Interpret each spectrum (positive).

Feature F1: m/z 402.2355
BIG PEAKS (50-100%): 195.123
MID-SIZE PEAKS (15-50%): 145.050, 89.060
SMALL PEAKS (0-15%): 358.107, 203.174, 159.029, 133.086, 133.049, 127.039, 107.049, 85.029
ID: By mass alone: 145.050 C6H9O4+, 133.086 C6H13O3+, 89.060 C4H9O2+, 85.029 C4H5O2+. Often a marker: 89.060 (polyethylene glycol unit); isomers are possible. Retention 34 s.

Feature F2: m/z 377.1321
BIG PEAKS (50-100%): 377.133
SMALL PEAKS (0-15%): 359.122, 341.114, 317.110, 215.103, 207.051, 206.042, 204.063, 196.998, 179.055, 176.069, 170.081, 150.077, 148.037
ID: Losses from the precursor: H2O to 359.122, C2H4O2 to 317.110. Candidate ion formulas, none certain: C16H22N2NaO7+, score 0.60; C13H26KN2O8+, score 0.38. The first would be C16H22N2O7 as [M+Na]+. Under C16H22N2NaO7+: fragment formulas: 359.122 C16H20N2NaO6+, 215.103 C9H15N2O4+, 207.051 C7H11O7+, 206.042 C8H9NNaO4+, 204.063 C9H11NNaO3+, 179.055 C6H11O6+, 176.069 C8H11NNaO2+, 170.081 C8H12NO3+, 150.077 C5H12NO4+, 148.037 C6H7NNaO2+. Retention 34 s.

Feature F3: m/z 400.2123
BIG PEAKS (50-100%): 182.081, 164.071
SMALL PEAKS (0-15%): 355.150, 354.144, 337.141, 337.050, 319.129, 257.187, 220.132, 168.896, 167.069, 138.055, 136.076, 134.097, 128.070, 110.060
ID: Candidate ion formulas, none certain: C23H30NO5+, score 0.82. Under C23H30NO5+: peaks explained: 182.081 C9H12NO3+, 164.071 C9H10NO2+, 136.076 C8H10NO+, 110.060 C6H8NO+. Retention 37 s.

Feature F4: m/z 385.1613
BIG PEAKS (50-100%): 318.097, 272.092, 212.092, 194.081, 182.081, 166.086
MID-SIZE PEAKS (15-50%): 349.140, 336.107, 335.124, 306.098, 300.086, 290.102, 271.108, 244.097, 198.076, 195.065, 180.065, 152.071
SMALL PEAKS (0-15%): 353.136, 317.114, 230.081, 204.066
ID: Losses from the precursor: 2 H2O to 349.140, C8H13NO5 to 182.081. Candidate ion formulas, none certain: C17H25N2O8+, score 0.87. The first would be C17H24N2O8 as [M+H]+. Under C17H25N2O8+: fragments: 349.140 C17H21N2O6+, 335.124 C16H19N2O6+, 318.097 C16H16NO6+, 317.114 C16H17N2O5+, 306.098 C15H16NO6+, 300.086 C16H14NO5+, 290.102 C15H16NO5+, 272.092 C15H14NO4+, 271.108 C15H15N2O3+, 244.097 C14H14NO3+, 212.092 C10H14NO4+, 204.066 C11H10NO3+, 198.076 C9H12NO4+, 195.065 C10H11O4+, 194.081 C10H12NO3+, 182.081 C9H12NO3+, 180.065 C9H10NO3+, 166.086 C9H12NO2+, 152.071 C8H10NO2+. Retention 39 s.

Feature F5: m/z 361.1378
BIG PEAKS (50-100%): 361.137 [precursor]
MID-SIZE PEAKS (15-50%): 343.127 [C16H20N2NaO5+ (H2O lost)], 191.055 [C7H11O6+]
SMALL PEAKS (0-15%): 301.116 [C14H18N2NaO4+ (C2H4O2 lost)], 210.907, 204.063 [C9H11NNaO3+], 192.063 [C8H11NNaO3+], 190.047 [C8H9NNaO3+], 179.056 [C6H11O6+], 175.061 [C7H11O5+], 174.052, 132.042 [C6H7NNaO+]
ID: C16H22N2NaO6+; most likely C16H22N2O6 as [M+Na]+. No structure assigned. This ion alone may not settle the call. Confidence 0.84. Retention 85 s.

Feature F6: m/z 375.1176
BIG PEAKS (50-100%): 375.118 [precursor], 357.106 [C16H18N2NaO6+ (H2O lost)], 313.116 [C15H18N2NaO4+ (CH2O3 lost)]
MID-SIZE PEAKS (15-50%): 213.111
SMALL PEAKS (0-15%): 333.379, 213.077, 178.856, 104.992, 86.096 [C5H12N+], 77.039
ID: C16H20N2NaO7+; most likely C16H20N2O7 as [M+Na]+. No structure assigned. This ion alone may not settle the call. Confidence 0.71. Retention 91 s.

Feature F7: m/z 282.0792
BIG PEAKS (50-100%): 195.048 [C10H11O2S+ (C3H5NO2 lost)]
MID-SIZE PEAKS (15-50%): 282.079 [precursor], 163.075 [C10H11O2+]
SMALL PEAKS (0-15%): 265.053 [C13H13O4S+ (NH3 lost)], 264.069, 236.074 [C12H14NO2S+ (CH2O2 lost)], 219.047 [C12H11O2S+ (CH5NO2 lost)], 193.032 [C10H9O2S+ (C3H7NO2 lost)], 187.022, 178.087 [C10H12NO2+], 163.021, 162.068, 161.060, 147.044, 137.060 [C8H9O2+], 131.049, 88.039 [C3H6NO2+]
ID: Ion formula probably C13H16NO4S+. Confidence 0.74. Retention 98 s.

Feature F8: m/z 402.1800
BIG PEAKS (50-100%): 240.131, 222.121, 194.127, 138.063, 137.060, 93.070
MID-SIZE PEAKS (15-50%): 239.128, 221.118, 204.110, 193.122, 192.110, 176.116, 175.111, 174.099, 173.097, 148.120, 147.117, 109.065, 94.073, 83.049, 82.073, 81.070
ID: By mass alone: 147.117 C11H15+, 109.065 C7H9O+, 93.070 C7H9+, 83.049 C5H7O+, 81.070 C6H9+. Retention 101 s.

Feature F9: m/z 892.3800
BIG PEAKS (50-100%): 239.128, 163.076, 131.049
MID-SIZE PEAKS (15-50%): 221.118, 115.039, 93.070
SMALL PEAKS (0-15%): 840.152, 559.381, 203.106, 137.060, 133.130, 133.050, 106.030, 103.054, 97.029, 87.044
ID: By mass alone: 133.050 C5H9O4+, 115.039 C5H7O3+, 103.054 C8H7+, 97.029 C5H5O2+, 93.070 C7H9+. Retention 102 s.

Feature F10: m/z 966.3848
BIG PEAKS (50-100%): 163.075 [C10H11O2+], 131.049 [C9H7O+]
MID-SIZE PEAKS (15-50%): 133.050 [C5H9O4+]
SMALL PEAKS (0-15%): 897.004, 496.586, 451.665, 374.727, 150.077, 115.039 [C5H7O3+], 103.055 [C8H7+], 97.029 [C5H5O2+], 91.914, 87.044 [C4H7O2+], 76.946
ID: Ion formula probably C42H64NO24+. Confidence 0.67. Retention 103 s.

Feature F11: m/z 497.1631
BIG PEAKS (50-100%): 497.163 [precursor]
SMALL PEAKS (0-15%): 451.149, 365.123 [C18H21O8+], 318.285, 317.085 [C11H18NaO9+], 307.106, 219.017, 202.061 [C10H11NaO3+•], 185.043 [C6H10NaO5+], 120.086
ID: [M+Na]+ of C21H30O12; a weak lead is COc1cc(C=CCO)ccc1OC1OC(COC2OCC(O)(CO)C2O)C(O)C(O)C1O or something close to it. This ion alone may not settle the call. Confidence 0.51. Retention 104 s.

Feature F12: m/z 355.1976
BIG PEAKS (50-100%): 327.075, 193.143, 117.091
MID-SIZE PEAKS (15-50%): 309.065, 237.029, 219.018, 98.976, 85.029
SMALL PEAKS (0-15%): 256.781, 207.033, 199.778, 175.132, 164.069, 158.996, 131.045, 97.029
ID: C15H31O9+; most likely C15H30O9 as [M+H]+. No structure assigned. Retention 104 s.

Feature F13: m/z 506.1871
BIG PEAKS (50-100%): 195.065 [C10H11O4+], 177.055 [C10H9O3+]
MID-SIZE PEAKS (15-50%): 133.050 [C5H9O4+], 115.039 [C5H7O3+], 97.029 [C5H5O2+], 87.044 [C4H7O2+]
SMALL PEAKS (0-15%): 487.928, 447.346, 351.360, 301.121, 259.108, 180.087, 174.150, 162.077, 151.039, 150.077 [C5H12NO4+], 147.044 [C9H7O2+], 145.049 [C6H9O4+], 145.028 [C9H5O2+], 127.039, 85.028 [C4H5O2+], 81.927
ID: [M+NH4]+ of C21H28O13; probably COc1cc(C=CC(=O)O)ccc1OC1OC(CO)C(O)C(O)C1OC1OCC(O)(CO)C1O or a near isomer. Confidence 0.89. Retention 105 s.
Candidates for C21H28O13 [M+NH4]+, with the chance of each: COc1cc(C=CC(=O)O)ccc1OC1OC(CO)C(O)C(O)C1OC1OCC(O)(CO)C1O, p=0.24 | other, p=0.76

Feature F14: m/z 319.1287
BIG PEAKS (50-100%): 301.118 [C16H17N2O4+ (H2O lost)], 241.098 [C14H13N2O2+ (C2H6O3 lost)]
MID-SIZE PEAKS (15-50%): 319.129 [precursor], 284.092 [C16H14NO4+ (H2O + NH3 lost)], 283.107 [C16H15N2O3+ (2 H2O lost)], 238.087 [C15H12NO2+ (CH7NO3 lost)]
SMALL PEAKS (0-15%): 301.085, 283.332, 277.129, 273.124 [C15H17N2O3+ (CH2O2 lost)], 266.080, 259.107 [C14H15N2O3+ (C2H4O2 lost)], 255.113 [C15H15N2O2+ (CH2O2 + H2O lost)], 213.101, 212.107 [C14H14NO+], 210.090
ID: Ion formula probably C16H19N2O5+. This ion alone may not settle the call. Confidence 0.76. Retention 106 s.

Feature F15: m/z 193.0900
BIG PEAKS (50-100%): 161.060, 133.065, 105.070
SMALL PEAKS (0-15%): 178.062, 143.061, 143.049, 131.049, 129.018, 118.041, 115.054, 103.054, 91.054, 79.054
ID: No confident match or formula. Retention 107 s.

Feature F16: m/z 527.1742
BIG PEAKS (50-100%): 527.174 [precursor]
MID-SIZE PEAKS (15-50%): 317.084 [C11H18NaO9+], 232.071 [C11H13NaO4+•]
SMALL PEAKS (0-15%): 504.749, 233.078 [C11H14NaO4+], 199.089, 190.061, 185.041, 165.039, 127.037 [C4H8NaO3+]
ID: [M+Na]+ of C22H32O13; a weak lead is COc1cc(C=CCO)cc(OC)c1OC1OC(CO)C(O)C(O)C1OC1OCC(O)(CO)C1O or something close to it. Class: Organooxygen compounds. Confidence 0.51. Retention 108 s.
Candidates for C22H32O13 [M+Na]+, with the chance of each: COc1cc(C=CCO)cc(OC)c1OC1OC(CO)C(O)C(O)C1OC1OCC(O)(CO)C1O, p=0.19 | Tinosinen, COc1cc(C=CCO)cc(OC)c1OC1OC(CO)C(O)C(OC2OCC(O)(CO)C2O)C1O, p=0.16 | COc1cc(C=CCO)cc(OC)c1OC1OC(CO)C(O)C(OC2OCC(O)(OC)C2O)C1O, p=0.04 | other, p=0.61

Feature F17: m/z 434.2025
BIG PEAKS (50-100%): 255.123 [C13H19O5+], 163.075 [C10H11O2+], 131.049 [C9H7O+]
MID-SIZE PEAKS (15-50%): 237.112 [C13H17O4+], 181.086 [C10H13O3+], 166.063 [C9H10O3+•]
SMALL PEAKS (0-15%): 219.102 [C13H15O3+], 179.070 [C10H11O3+], 175.076, 163.039 [C9H7O3+], 161.060 [C10H9O2+], 151.075 [C9H11O2+], 148.052 [C9H8O2+•], 138.067, 137.060 [C8H9O2+], 127.039, 123.044, 121.065 [C8H9O+], 119.049 [C8H7O+], 103.054 [C8H7+], 85.029 [C4H5O2+], 75.044
ID: [M+NH4]+ of C19H28O10; a weak lead is COc1cc(C=CCO)ccc1OC(CO)COC1OC(CO)C(O)C(O)C1O or something close to it. Confidence 0.52. Retention 108 s.
Candidates for C19H28O10 [M+NH4]+, with the chance of each: COc1cc(C=CCO)ccc1OC(CO)COC1OC(CO)C(O)C(O)C1O, p=0.28 | COc1cc(C=CCOC(CO)COC2OC(CO)C(O)C(O)C2O)ccc1O, p=0.13 | other, p=0.59

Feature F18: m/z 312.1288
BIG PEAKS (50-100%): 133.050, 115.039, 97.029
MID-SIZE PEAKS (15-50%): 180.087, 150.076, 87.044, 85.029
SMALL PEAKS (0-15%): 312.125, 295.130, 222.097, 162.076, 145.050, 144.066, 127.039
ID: Losses from the precursor: C5H8O4 to 180.087, C6H10O5 to 150.076. By mass alone: 162.076 C6H12NO4+, 150.076 C5H12NO4+, 145.050 C6H9O4+, 144.066 C6H10NO3+, 133.050 C5H9O4+, 115.039 C5H7O3+, 97.029 C5H5O2+, 87.044 C4H7O2+, 85.029 C4H5O2+. Retention 110 s.

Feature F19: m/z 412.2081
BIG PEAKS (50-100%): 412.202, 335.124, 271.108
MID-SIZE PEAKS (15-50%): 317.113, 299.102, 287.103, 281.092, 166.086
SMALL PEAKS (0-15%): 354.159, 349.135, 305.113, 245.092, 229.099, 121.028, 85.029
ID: By mass alone: 166.086 C9H12NO2+, 85.029 C4H5O2+. Retention 113 s.

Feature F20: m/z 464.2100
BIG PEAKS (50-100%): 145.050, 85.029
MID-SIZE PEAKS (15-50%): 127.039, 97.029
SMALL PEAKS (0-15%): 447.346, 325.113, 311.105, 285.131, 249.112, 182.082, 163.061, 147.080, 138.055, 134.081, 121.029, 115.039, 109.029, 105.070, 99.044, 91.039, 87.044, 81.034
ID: By mass alone: 163.061 C6H11O5+, 145.050 C6H9O4+, 134.081 C5H12NO3+, 127.039 C6H7O3+, 109.029 C6H5O2+, 105.070 C8H9+, 97.029 C5H5O2+, 91.039 C3H7O3+, 85.029 C4H5O2+. Candidate ion formulas, none certain: C24H34NO6S+, score 0.41. Retention 117 s.

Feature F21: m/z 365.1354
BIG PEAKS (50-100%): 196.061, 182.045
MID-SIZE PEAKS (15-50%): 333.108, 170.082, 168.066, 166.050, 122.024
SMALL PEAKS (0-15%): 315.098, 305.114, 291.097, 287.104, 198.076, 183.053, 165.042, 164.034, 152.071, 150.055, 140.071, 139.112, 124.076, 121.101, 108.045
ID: By mass alone: 170.082 C8H12NO3+, 168.066 C8H10NO3+, 152.071 C8H10NO2+, 139.112 C9H15O+, 121.101 C9H13+, 108.045 C6H6NO+. Candidate ion formulas, none certain: C17H21N2O7+, score 0.28. Retention 118 s.

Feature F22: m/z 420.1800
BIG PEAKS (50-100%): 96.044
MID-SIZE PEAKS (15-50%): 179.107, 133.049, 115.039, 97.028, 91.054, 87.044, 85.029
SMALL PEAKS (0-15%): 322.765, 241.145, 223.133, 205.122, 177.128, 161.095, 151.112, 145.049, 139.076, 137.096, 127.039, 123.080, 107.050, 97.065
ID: By mass alone: 133.049 C5H9O4+, 123.080 C8H11O+, 115.039 C5H7O3+, 97.028 C5H5O2+, 96.044 C5H6NO+, 91.054 C7H7+, 87.044 C4H7O2+, 85.029 C4H5O2+. Often a marker: 91.054 (benzyl or tropylium); isomers are possible. Candidate ion formulas, none certain: C17H30N3O7S+, score 0.28; C25H26NO5+, score 0.10. Retention 118 s.

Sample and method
Sample origin: Cucumis melo
Instrument: q-exactive
Treatment: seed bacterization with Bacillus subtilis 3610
Material: leaf
Time: 45 days plant
Dataset: Bacterized plants 2 - control and 3610
